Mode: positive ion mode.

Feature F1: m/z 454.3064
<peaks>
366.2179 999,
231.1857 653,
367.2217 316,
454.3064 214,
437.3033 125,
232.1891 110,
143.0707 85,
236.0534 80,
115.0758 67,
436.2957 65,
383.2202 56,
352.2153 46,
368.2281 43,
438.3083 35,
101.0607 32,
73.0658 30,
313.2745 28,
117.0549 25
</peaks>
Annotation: Small ions: 115.0758 C6H11O2+. Retention time: 8.4 min.

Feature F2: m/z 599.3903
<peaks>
486.3214 999 C29H44NO5+,
468.3109 951 C29H42NO4+,
337.2528 755,
469.3145 356,
487.3244 310,
132.0661 309 C5H10NO3+,
268.0413 283,
319.2424 258 C24H31+,
512.2986 224 C27H44O9+•,
338.2562 198,
452.2773 167 C25H40O7+•,
528.3325 131 C31H46NO6+,
150.0764 127 C5H12NO4+,
412.2849 102 C23H40O6+•,
394.2750 101,
209.1331 101 C16H17+,
227.1433 96 C16H19O+,
117.0552 94 C5H9O3+
</peaks>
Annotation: C31H55N2O9+; most likely C31H51NO9 as [M+NH4]+. No structure assigned. Retention time: 8.4 min.
Chance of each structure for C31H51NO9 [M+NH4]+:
  CC(=O)OC1CCC2(C)C(C1)CC(O)C1C2CC(O)C2(C)C(C(C)CCC(=O)NCC(=O)OCC(O)CO)CCC12 (in silico) (0.06)
  CC(=O)OC1CC2CC(O)CCC2(C)C2CC(O)C3(C)C(C(C)CCC(=O)NCC(=O)OCC(O)CO)CCC3C12 (in silico) (0.05)
  other (0.89)

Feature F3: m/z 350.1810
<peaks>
143.0706 999,
115.0758 633 C6H11O2+,
101.0604 144 C5H9O2+,
73.0658 142 C4H9O+,
129.0551 131 C6H9O3+,
117.0550 120 C5H9O3+,
173.0810 107 C8H13O4+,
145.0861 103 C7H13O3+,
144.0740 79,
97.1019 76 C7H13+,
116.0792 74,
105.0706 72 C8H9+,
171.0654 63 C8H11O4+,
171.1019 60 C9H15O3+,
285.1850 58,
121.0653 50 C8H9O+,
111.0446 48 C6H7O2+,
215.0913 43 C10H15O5+
</peaks>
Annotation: C15H28NO8+; most likely C15H24O8 as [M+NH4]+. No structure assigned. Retention time: 8.2 min.

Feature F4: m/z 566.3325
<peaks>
337.2528 999 C24H33O+,
412.2846 999 C26H38NO3+,
319.2423 512,
227.1432 319 C16H19O+,
413.2881 315,
338.2559 283,
209.1328 263 C16H17+,
76.0403 225 C2H6NO2+,
158.0813 211 C7H12NO3+,
320.2458 139,
213.1640 132 C16H21+,
135.0807 107 C9H11O+,
199.1484 102 C15H19+,
227.1782 100,
159.1171 78 C12H15+,
241.1950 66 C18H25+,
355.2645 61 C24H35O2+,
173.0964 59 C12H13O+
</peaks>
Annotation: [M+H]+ of C30H47NO9, probably CC(CCC(=O)NCC(=O)O)C1CCC2C3C(O)CC4CC(OC(=O)CCC(=O)O)CCC4(C)C3CC(O)C12C. Class: Steroids and steroid derivatives. Retention time: 8.3 min.
Chance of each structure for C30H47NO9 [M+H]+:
  CC(CCC(=O)NCC(=O)O)C1CCC2C3C(O)CC4CC(OC(=O)CCC(=O)O)CCC4(C)C3CC(O)C12C (0.71)
  other (0.29)

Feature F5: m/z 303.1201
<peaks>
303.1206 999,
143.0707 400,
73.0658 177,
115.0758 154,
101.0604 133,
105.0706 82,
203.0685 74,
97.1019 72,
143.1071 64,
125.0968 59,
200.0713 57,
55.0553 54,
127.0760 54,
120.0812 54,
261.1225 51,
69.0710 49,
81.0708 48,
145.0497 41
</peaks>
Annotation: Small ions: 143.1071 C8H15O2+, 127.0760 C7H11O2+, 125.0968 C8H13O+, 120.0812 C8H10N+, 115.0758 C6H11O2+, 105.0706 C8H9+, 101.0604 C5H9O2+, 97.1019 C7H13+, 81.0708 C6H9+. Retention time: 8.4 min.

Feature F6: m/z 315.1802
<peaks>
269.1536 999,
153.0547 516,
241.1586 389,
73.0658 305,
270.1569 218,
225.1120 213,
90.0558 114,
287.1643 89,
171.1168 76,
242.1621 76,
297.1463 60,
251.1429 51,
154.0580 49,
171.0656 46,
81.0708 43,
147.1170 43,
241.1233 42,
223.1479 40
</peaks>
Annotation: Ion formula probably C16H27O6+. This scan alone may not settle the call. Some main peaks are unassigned, so the spectrum may be mixed. Retention time: 8.3 min.

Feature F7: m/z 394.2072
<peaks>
115.0759 999 C6H11O2+,
143.0707 717,
101.0605 158 C5H9O2+,
73.0658 135 C4H9O+,
103.0397 78 C4H7O3+,
116.0792 78,
144.0741 77,
117.0550 74 C5H9O3+,
243.1227 68 C12H19O5+,
129.0551 54 C6H9O3+,
149.0236 51 C8H5O3+,
217.1072 46 C10H17O5+,
107.0498 34,
336.1591 29,
171.0657 29,
145.0502 27,
111.0445 24,
150.0271 24
</peaks>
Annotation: Ion formula probably C17H32NO9+. Retention time: 8.3 min.

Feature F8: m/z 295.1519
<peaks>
105.0706 999 C8H9+,
251.1618 238 C13H24NaO3+,
146.0272 186,
143.0706 157,
295.1519 141 C14H24NaO5+ (precursor),
73.0658 137 C4H9O+,
153.0548 100 C8H9O3+,
106.0738 64,
171.1018 58 C9H15O3+,
101.0604 57 C5H9O2+,
252.1653 40,
178.0971 38,
135.1019 36,
225.1125 34,
135.0808 34,
185.1177 25,
115.0757 23,
127.0759 21
</peaks>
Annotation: C14H24NaO5+; most likely C14H24O5 as [M+Na]+. No structure assigned. This scan alone may not settle the call. Retention time: 8.4 min.

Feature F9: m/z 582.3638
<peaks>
337.2529 999,
412.2849 726 C23H40O6+•,
468.3112 599 C29H42NO4+,
319.2425 448 C24H31+,
486.3214 381 C29H44NO5+,
132.0660 377 C5H10NO3+,
338.2563 279,
469.3136 224,
227.1435 191 C16H19O+,
413.2888 168,
209.1331 153 C16H17+,
487.3253 147,
355.2632 143 C24H35O2+,
150.0766 110 C5H12NO4+,
320.2466 109,
213.1643 102 C16H21+,
135.0807 99 C9H11O+,
117.0551 95 C5H9O3+
</peaks>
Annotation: Ion formula probably C31H52NO9+. Another ion of the same compound would help confirm this. Retention time: 8.4 min.

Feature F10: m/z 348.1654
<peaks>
115.0758 999 C6H11O2+,
143.0706 451,
129.0551 215 C6H9O3+,
171.0653 118 C8H11O4+,
101.0604 114 C5H9O2+,
73.0658 100 C4H9O+,
97.1019 87 C7H13+,
111.0446 84 C6H7O2+,
116.0792 67,
171.1016 64 C9H15O3+,
173.0812 42 C8H13O4+,
117.0550 38,
185.1177 31,
105.0705 24,
143.1069 23,
69.0709 21
</peaks>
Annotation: Ion formula probably C15H26NO8+. Retention time: 8.4 min.

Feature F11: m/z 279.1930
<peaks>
279.1932 999 C15H28NaO3+ (precursor),
101.0605 486 C5H9O2+,
115.0758 280 C6H11O2+,
143.0706 214,
171.1017 116 C9H15O3+,
73.0658 74 C4H9O+,
219.1748 45 C15H23O+,
135.0809 39 C9H11O+,
191.0711 35,
119.0707 33 C5H11O3+,
81.0707 32 C6H9+,
102.0637 32,
149.0235 31,
145.0498 30,
97.0655 24 C6H9O+,
116.0794 23,
117.0551 23 C5H9O3+,
79.0552 23 C6H7+
</peaks>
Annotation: Ion formula probably C15H28NaO3+. Retention time: 8.4 min.

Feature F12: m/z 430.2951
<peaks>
196.0608 999 C9H10NO4+,
107.0497 719 C7H7O+,
214.0713 514,
213.1279 489 C15H17O+,
337.2528 474 C24H33O+,
319.2423 369 C24H31+,
412.2846 353 C26H38NO3+,
227.1430 301 C16H19O+,
76.0403 241 C2H6NO2+,
209.1333 239 C16H17+,
159.1169 234 C12H15+,
100.1128 221 C6H14N+,
185.1328 186 C14H17+,
338.2560 165,
73.0658 158 C4H9O+,
151.0392 155 C8H7O3+,
143.0705 145,
115.0758 131 C6H11O2+
</peaks>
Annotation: [M+H-2H2O]+ of C26H43NO6; a weak lead is glycocholic acid, CC(CCC(=O)NCC(=O)O)C1CCC2C3C(O)CC4CC(O)CCC4(C)C3CC(O)C12C or something close to it. Retention time: 8.4 min.
Chance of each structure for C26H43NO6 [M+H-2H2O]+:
  glycocholic acid, CC(CCC(=O)NCC(=O)O)C1CCC2C3C(O)CC4CC(O)CCC4(C)C3CC(O)C12C (0.16)
  glycohyocholic acid, CC(CCC(=O)NCC(=O)O)C1CCC2C3C(O)C(O)C4CC(O)CCC4(C)C3CCC12C (0.03)
  other (0.81)

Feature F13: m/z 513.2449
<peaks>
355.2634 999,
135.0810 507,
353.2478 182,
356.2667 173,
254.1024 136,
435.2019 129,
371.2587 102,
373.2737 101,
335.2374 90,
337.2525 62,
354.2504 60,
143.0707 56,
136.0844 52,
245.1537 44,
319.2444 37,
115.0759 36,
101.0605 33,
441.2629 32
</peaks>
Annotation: Small ions: 135.0810 C9H11O+. Tentative formulas, best first: C25H41N2O5S2+ (96% of fragment height). Retention time: 8.3 min.

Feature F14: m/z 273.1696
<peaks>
157.0861 999 C8H13O3+,
139.0757 931 C8H11O2+,
121.1017 920 C9H13+,
111.0809 749 C7H11O+,
101.0605 364 C5H9O2+,
73.0658 346 C4H9O+,
83.0864 264 C6H11+,
139.1121 225 C9H15O+,
111.0446 214 C6H7O2+,
199.1331 151 C11H19O3+,
85.0292 150 C4H5O2+,
155.1068 150 C9H15O2+,
171.0653 144 C8H11O4+,
143.0705 126,
123.1174 115 C9H15+,
125.0238 112 C6H5O3+,
183.1023 109 C10H15O3+,
122.1050 108
</peaks>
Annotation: Ion formula probably C14H25O5+. Another ion of the same compound would help confirm this. Retention time: 8.4 min.

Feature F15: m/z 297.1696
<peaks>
153.0548 999 C8H9O3+,
73.0658 985 C4H9O+,
297.1703 750 C16H25O5+ (precursor),
143.0707 405,
225.1122 348 C12H17O4+,
127.0758 221 C7H11O2+,
107.0498 124 C7H7O+,
105.0705 119 C8H9+,
101.0605 109 C5H9O2+,
154.0581 106,
135.0445 82 C8H7O2+,
115.0758 66 C6H11O2+,
171.0653 54 C8H11O4+,
109.0654 51 C7H9O+,
226.1158 49,
129.0916 48 C7H13O2+,
125.0603 44 C7H9O2+,
74.0692 37
</peaks>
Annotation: Ion formula probably C16H25O5+. Retention time: 8.3 min.

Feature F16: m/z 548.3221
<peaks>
135.0810 999 C9H11O+,
337.2529 877 C24H33O+,
412.2849 587 C26H38NO3+,
319.2425 438 C24H31+,
279.1953 388 C17H27O3+,
227.1433 312 C16H19O+,
173.0963 297 C12H13O+,
191.1070 268 C12H15O2+,
209.1170 230 C12H17O3+,
209.1333 216 C16H17+,
158.0815 180 C7H12NO3+,
76.0404 177 C2H6NO2+,
413.2880 174,
338.2573 147,
426.3022 135 C27H40NO3+,
213.1643 133 C16H21+,
175.0608 118 C7H11O5+,
199.1484 116 C15H19+
</peaks>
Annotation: Ion formula probably C30H46NO8+. Another ion of the same compound would help confirm this. Retention time: 8.3 min.

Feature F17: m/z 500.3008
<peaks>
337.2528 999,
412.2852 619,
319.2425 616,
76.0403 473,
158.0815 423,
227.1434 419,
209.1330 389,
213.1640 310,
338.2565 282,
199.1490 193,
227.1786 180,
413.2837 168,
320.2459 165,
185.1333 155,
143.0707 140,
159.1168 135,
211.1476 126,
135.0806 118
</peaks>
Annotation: Small ions: 159.1168 C12H15+, 158.0815 C7H12NO3+. Retention time: 8.3 min.

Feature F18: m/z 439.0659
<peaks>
393.0603 999 C21H13O8+,
421.0554 931 C22H13O9+,
394.0636 253,
422.0584 247,
143.0706 241,
405.0608 235,
423.0699 221,
121.0323 207,
227.0832 188,
377.0652 171,
115.0758 167,
212.1308 163,
327.0503 138 C17H11O7+,
351.0867 109 C20H15O6+,
375.2163 81,
395.0739 80,
109.1018 77,
101.0604 70
</peaks>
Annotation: C22H15O10+; most likely C22H14O10 as [M+H]+. No structure assigned. Retention time: 8.3 min.

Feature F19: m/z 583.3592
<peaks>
412.2846 999 C23H40O6+•,
337.2527 574,
413.2879 317,
319.2423 211 C24H31+,
338.2561 161,
227.1433 99 C16H19O+,
76.0403 75 C2H6NO2+,
209.1329 72 C16H17+,
158.0813 71 C7H12NO3+,
355.2633 63 C24H35O2+,
320.2461 56,
213.1638 48 C16H21+,
135.0811 47 C9H11O+,
414.2915 41,
227.1786 36,
159.1169 29,
199.1483 23,
241.1948 23
</peaks>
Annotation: Tentatively CC(CCC(=O)NCC(=O)O)C1CCC2C3C(O)CC4CC(OC(=O)CCC(=O)O)CCC4(C)C3CC(O)C12C (C30H47NO9, [M+NH4]+). Class: Steroids and steroid derivatives. Retention time: 8.3 min.
Chance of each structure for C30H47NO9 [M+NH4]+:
  CC(CCC(=O)NCC(=O)O)C1CCC2C3C(O)CC4CC(OC(=O)CCC(=O)O)CCC4(C)C3CC(O)C12C (0.57)
  CC(CCC(=O)NCC(=O)O)C1CCC2C3C(O)CC4CC(O)CCC4(C)C3CC(OC(=O)CCC(=O)O)C12C (in silico) (0.03)
  other (0.40)

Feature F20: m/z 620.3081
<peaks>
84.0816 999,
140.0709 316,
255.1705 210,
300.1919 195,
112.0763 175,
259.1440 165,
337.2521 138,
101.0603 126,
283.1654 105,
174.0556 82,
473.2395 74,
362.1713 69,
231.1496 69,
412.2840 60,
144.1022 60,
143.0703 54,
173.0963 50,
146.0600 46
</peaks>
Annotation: Small ions: 144.1022 C7H14NO2+, 140.0709 C7H10NO2+, 112.0763 C6H10NO+, 101.0603 C5H9O2+, 84.0816 C5H10N+. Often a marker: 84.0816 (lysine or pipecolate immonium); isomers are possible. Retention time: 8.2 min.

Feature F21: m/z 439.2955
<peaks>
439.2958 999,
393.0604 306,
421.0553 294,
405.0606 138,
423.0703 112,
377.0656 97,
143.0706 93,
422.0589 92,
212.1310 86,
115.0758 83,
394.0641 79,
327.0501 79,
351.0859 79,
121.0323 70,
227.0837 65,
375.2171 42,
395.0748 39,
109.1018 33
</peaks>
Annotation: Small ions: 115.0758 C6H11O2+, 109.1018 C8H13+. Retention time: 8.3 min.

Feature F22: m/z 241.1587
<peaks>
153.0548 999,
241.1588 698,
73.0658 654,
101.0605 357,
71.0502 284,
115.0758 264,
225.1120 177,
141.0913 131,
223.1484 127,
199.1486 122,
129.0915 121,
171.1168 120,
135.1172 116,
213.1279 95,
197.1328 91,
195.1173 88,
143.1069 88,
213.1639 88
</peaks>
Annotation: Ion formula probably C17H21O+. Retention time: 8.3 min.

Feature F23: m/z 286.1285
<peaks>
109.0290 999 C6H5O2+,
143.0706 980,
127.0395 841 C6H7O3+,
115.0758 272 C6H11O2+,
73.0658 171 C4H9O+,
107.0498 168 C7H7O+,
115.0394 141 C5H7O3+,
101.0605 113 C5H9O2+,
133.0651 89 C9H9O+,
81.0708 78 C6H9+,
144.0734 77,
110.0323 74,
145.0497 70 C6H9O4+,
128.0428 59,
69.0709 57 C5H9+,
95.0863 55 C7H11+,
87.0450 54 C4H7O2+,
97.1020 51 C7H13+
</peaks>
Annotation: C13H20NO6+; most likely C13H16O6 as [M+NH4]+. No structure assigned. Retention time: 8.2 min.

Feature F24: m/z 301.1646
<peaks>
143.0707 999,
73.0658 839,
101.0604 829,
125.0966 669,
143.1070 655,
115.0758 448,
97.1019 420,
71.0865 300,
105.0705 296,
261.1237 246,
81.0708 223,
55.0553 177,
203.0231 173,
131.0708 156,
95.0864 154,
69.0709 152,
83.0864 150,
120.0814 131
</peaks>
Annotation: Small ions: 143.1070 C8H15O2+, 131.0708 C6H11O3+, 125.0966 C8H13O+, 120.0814 C8H10N+, 115.0758 C6H11O2+, 105.0705 C8H9+, 101.0604 C5H9O2+, 97.1019 C7H13+, 95.0864 C7H11+, 83.0864 C6H11+, 81.0708 C6H9+. Retention time: 8.3 min.

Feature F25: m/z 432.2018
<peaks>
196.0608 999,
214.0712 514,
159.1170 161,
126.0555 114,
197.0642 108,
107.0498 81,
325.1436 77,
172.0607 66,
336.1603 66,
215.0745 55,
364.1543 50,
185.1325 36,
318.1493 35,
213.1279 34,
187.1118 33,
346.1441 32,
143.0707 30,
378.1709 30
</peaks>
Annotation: Likely calcium adduct ion: CaC17H34N3O7+. Retention time: 8.2 min.

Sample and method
Species: Fusarium fujikuroi
Instrument: Q Exactive
Study design: Fusarium fujikuroi was grown in high- or low-nitrogen ICI medium, with or without conditioned medium from Ralstonia solanacearum GMI1000 or its ralsolamycin-deficient ΔrmyA mutant. The study asks how the bacterial lipopeptide ralsolamycin changes fungal secondary metabolite production.
Sample: material: culture extract; treatment: conditioned medium of R. solanacearum GMI1000 (ralsolamycin producer); medium: high-nitrogen ICI medium (60 mM NH4NO3)
Data set: Fusarium
Keywords: Co-Culture 10% ICI 100% ICI
MassIVE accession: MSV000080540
